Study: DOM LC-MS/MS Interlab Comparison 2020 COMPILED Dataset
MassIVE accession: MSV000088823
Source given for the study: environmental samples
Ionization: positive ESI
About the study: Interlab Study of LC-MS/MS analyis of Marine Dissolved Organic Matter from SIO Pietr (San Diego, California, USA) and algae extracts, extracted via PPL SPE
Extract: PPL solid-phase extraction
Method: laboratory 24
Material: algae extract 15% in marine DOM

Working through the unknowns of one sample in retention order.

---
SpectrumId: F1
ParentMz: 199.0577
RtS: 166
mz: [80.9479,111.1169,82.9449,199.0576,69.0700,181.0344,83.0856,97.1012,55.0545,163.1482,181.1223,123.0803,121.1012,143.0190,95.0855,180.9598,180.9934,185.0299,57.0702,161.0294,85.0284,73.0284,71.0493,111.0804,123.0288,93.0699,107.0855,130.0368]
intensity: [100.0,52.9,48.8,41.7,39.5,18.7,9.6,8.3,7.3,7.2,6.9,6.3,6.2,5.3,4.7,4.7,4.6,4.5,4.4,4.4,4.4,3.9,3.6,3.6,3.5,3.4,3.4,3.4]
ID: Main product ions: 85.0284 C4H5O2+, 69.0700 C5H9+, 57.0702 C4H9+, 55.0545 C4H7+. Tentative composition C7H12NaO5+. Some main peaks are unassigned, so the spectrum may be mixed.

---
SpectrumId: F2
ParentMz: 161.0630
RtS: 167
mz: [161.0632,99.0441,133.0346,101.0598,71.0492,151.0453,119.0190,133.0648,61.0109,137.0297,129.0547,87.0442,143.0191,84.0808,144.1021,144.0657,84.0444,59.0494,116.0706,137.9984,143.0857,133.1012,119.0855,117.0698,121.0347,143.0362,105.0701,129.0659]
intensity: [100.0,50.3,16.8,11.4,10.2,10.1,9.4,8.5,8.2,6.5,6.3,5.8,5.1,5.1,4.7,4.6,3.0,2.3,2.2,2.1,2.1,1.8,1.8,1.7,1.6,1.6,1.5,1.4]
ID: Small ions: 101.0598 C5H9O2+, 99.0441 C5H7O2+, 87.0442 C4H7O2+, 84.0808 C5H10N+, 71.0492 C4H7O+. Formula: undetermined. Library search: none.

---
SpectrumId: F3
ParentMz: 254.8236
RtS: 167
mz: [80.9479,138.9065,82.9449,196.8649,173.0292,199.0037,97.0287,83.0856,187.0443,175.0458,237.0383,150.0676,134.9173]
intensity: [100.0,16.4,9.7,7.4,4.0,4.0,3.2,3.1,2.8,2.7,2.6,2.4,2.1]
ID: Reads as inorganic or metal-containing ion. Estimated probability 0.80.

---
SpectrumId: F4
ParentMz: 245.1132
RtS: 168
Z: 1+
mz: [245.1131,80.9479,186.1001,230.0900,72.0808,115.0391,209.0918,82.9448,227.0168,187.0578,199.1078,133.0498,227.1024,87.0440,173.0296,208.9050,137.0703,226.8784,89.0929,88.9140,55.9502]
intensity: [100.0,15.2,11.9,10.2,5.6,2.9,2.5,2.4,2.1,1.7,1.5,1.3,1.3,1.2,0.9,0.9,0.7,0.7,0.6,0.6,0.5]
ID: Precursor loses 2 H2O to 209.0918. Peaks explained: 115.0391 C5H7O3+, 72.0808 C4H10N+. The ion is C10H17N2O5+. Class: Carboxylic acids and derivatives. Estimated probability 0.99.

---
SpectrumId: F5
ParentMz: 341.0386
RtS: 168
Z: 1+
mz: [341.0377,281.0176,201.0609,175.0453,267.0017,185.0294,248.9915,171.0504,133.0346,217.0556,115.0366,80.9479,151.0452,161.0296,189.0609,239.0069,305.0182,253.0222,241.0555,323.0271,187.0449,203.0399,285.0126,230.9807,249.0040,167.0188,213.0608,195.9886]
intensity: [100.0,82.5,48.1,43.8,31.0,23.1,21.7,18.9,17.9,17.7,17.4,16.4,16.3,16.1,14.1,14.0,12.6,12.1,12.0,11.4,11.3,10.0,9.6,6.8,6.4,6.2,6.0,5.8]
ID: Precursor loses 2 H2O to 305.0182, C2H4O2 to 281.0176. Formula: undetermined. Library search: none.

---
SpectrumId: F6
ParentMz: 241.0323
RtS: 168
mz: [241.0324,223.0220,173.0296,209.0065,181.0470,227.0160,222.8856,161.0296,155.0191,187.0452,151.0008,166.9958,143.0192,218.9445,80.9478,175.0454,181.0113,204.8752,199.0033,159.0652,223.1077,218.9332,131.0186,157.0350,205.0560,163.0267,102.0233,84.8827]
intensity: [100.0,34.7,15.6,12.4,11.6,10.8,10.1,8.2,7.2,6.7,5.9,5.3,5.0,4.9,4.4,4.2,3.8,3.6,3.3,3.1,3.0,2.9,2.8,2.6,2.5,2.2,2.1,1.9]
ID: Precursor loses H2O to 223.0220, CH4O to 209.0065, C2H4O2 to 181.0113. Formula: undetermined. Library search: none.

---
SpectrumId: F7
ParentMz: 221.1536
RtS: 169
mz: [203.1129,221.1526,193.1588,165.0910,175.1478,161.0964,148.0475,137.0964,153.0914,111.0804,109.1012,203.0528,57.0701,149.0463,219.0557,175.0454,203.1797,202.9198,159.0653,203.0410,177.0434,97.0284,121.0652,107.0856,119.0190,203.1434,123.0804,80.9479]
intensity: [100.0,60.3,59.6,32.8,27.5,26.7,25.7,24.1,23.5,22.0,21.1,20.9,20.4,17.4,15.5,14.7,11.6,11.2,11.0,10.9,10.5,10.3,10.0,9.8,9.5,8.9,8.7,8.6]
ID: Precursor loses CO to 193.1588, CH2O2 to 175.1478, C4H8 to 165.0910, C5H8 to 153.0914. Ion C14H21O2+, likely [M+H]+ of C14H20O2; structure open. A better scan would help confirm this. Estimated probability 0.84.

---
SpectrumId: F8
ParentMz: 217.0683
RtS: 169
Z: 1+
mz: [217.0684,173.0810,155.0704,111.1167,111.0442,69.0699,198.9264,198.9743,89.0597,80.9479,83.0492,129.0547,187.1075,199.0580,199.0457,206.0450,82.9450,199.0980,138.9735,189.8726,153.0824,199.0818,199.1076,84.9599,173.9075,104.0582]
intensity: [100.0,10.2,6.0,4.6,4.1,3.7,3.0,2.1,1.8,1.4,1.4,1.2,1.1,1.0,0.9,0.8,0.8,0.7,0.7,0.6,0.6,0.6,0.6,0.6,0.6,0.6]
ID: Precursor loses H2O to 199.0580. Tentative composition C7H14NaO6+. This ion alone may not settle the call.

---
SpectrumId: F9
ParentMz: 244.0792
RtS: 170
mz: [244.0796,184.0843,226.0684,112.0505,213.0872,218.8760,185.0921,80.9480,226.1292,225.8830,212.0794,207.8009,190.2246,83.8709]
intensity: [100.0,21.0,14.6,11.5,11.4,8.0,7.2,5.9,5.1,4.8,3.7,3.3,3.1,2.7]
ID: Precursor loses H2O to 226.0684. Tentative composition C8H15NNaO6+. This ion alone may not settle the call.

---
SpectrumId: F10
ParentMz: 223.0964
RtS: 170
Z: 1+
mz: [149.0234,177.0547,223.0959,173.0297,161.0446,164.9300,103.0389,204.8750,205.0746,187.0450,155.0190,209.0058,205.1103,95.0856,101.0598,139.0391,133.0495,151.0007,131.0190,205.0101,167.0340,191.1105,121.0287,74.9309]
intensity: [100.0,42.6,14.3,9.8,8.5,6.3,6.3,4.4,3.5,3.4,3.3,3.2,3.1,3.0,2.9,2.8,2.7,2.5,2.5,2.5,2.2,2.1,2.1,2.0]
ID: Precursor loses C2H6O to 177.0547. Assigned ions: 177.0547 C10H9O3+, 149.0234 C8H5O3+, 103.0389 C4H7O3+. [M+H]+ of C12H14O4; best candidate, uncertain: Diethyl phthalate, CCOC(=O)c1ccccc1C(=O)OCC. Estimated probability 0.58.
Structure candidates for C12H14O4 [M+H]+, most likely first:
Diethyl phthalate, CCOC(=O)c1ccccc1C(=O)OCC, p=0.58
none of these, p=0.42

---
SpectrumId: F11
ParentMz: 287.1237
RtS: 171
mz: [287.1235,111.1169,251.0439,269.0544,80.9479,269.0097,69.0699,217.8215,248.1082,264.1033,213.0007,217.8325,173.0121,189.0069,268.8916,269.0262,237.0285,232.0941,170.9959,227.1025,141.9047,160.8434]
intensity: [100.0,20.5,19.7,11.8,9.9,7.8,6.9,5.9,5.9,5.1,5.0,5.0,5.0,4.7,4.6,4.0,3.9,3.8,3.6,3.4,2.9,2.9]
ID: Precursor loses C2H4O2 to 227.1025. Small ions: 111.1169 C8H15+, 69.0699 C5H9+. Formula: undetermined. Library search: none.

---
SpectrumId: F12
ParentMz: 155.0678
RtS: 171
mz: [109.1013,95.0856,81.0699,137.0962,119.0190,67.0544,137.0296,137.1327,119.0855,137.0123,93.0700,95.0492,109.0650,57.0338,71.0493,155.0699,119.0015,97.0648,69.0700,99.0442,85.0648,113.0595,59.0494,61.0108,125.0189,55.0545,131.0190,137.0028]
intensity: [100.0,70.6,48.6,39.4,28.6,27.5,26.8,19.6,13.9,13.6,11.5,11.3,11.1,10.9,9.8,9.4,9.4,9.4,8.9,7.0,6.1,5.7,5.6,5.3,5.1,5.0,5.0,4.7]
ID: Fragments: 95.0492 C6H7O+, 81.0699 C6H9+, 67.0544 C5H7+. Tentative composition C6H12NaO3+. Some main peaks are unassigned, so the spectrum may be mixed.

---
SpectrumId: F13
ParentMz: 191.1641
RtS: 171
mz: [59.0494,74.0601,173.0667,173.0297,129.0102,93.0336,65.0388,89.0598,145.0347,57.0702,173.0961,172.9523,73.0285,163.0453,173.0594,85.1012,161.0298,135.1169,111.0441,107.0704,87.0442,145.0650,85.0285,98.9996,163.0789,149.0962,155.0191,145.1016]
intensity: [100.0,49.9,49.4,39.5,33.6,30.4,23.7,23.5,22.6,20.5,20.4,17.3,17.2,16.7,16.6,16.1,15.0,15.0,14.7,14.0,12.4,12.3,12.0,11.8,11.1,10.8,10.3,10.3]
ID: Main product ions: 89.0598 C4H9O2+, 85.1012 C6H13+, 73.0285 C3H5O2+, 65.0388 C5H5+, 59.0494 C3H7O+, 57.0702 C4H9+. Ion C10H23O3+, likely [M+H]+ of C10H22O3; structure open.

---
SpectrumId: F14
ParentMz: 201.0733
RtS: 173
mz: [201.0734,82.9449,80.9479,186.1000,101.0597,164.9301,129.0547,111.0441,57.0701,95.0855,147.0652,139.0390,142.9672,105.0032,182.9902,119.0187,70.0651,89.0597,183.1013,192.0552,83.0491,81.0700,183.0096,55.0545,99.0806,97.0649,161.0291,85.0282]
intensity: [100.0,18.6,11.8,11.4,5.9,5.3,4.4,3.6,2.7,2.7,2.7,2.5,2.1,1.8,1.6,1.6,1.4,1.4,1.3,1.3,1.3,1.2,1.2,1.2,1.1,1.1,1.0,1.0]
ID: Fragment formulas: 129.0547 C6H9O3+, 101.0597 C5H9O2+. Tentative composition C7H14NaO5+.

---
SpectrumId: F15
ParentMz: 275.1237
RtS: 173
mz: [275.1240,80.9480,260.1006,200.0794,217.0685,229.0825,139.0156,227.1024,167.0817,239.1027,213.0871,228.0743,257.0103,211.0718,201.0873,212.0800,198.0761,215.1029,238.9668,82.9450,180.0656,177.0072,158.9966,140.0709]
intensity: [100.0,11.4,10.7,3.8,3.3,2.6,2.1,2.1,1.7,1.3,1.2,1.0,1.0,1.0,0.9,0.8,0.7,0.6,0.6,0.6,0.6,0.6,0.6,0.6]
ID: Precursor loses 2 H2O to 239.1027, C2H6O to 229.0825. Assigned ions: 239.1027 C11H15N2O4+, 229.0825 C9H13N2O5+, 227.1024 C10H15N2O4+, 167.0817 C8H11N2O2+. Ion C11H19N2O6+, likely [M+H]+ of C11H18N2O6; structure open. Class: Carboxylic acids and derivatives. Estimated probability 0.95.
Structure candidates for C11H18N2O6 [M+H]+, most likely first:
Palythine-serine, COC1=C(NC(CO)C(=O)O)CC(O)(CO)CC1=N, p=0.30
COC1=C(NCO)CC(O)(CO)CC1=NCC(=O)O (in silico), p=0.03
none of these, p=0.67

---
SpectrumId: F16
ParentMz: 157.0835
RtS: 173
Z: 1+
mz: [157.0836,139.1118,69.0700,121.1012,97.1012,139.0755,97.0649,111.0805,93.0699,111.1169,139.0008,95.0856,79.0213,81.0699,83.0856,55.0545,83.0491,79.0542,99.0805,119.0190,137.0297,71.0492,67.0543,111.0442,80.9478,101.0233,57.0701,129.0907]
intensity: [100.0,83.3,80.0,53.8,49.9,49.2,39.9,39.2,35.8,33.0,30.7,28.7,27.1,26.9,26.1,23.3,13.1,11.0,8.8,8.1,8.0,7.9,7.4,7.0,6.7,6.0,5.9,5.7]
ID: Fragments: 97.0649 C6H9O+, 83.0856 C6H11+, 81.0699 C6H9+, 69.0700 C5H9+. Ion C6H14NaO3+, likely [M+Na]+ of C6H14O3; structure open.

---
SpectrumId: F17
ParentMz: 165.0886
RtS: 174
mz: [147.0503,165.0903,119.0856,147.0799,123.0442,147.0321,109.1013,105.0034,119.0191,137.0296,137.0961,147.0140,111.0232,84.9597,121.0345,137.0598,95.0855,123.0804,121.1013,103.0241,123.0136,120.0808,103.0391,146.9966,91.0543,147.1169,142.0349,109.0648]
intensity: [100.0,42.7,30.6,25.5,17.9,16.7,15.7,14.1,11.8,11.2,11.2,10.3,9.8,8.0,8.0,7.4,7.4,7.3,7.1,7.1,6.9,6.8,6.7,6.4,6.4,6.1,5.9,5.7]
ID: Fragment formulas: 147.0799 C10H11O+, 137.0961 C9H13O+, 137.0598 C8H9O2+, 123.0442 C7H7O2+, 119.0856 C9H11+, 109.1013 C8H13+. Tentative composition C10H13O2+.

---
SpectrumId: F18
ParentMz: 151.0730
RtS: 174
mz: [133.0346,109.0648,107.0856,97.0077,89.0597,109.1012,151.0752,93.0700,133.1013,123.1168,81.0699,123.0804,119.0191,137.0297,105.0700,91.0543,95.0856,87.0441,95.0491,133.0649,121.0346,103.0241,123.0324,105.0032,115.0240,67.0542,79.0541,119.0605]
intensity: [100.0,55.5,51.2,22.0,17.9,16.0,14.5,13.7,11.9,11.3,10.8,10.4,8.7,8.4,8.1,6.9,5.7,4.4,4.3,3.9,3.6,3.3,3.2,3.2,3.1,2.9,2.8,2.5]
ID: Assigned ions: 109.0648 C7H9O+, 107.0856 C8H11+. The ion is C9H11O2+.

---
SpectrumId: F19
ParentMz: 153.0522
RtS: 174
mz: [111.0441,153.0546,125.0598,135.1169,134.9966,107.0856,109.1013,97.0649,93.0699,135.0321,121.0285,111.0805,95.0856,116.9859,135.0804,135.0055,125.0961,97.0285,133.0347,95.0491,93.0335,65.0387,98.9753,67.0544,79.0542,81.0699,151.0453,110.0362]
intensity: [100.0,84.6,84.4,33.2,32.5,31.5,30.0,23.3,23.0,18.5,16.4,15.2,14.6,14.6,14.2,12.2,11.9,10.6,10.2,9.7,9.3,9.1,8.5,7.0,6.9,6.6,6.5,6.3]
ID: Small ions: 111.0441 C6H7O2+, 97.0649 C6H9O+, 97.0285 C5H5O2+, 81.0699 C6H9+, 67.0544 C5H7+. Formula: undetermined. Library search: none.
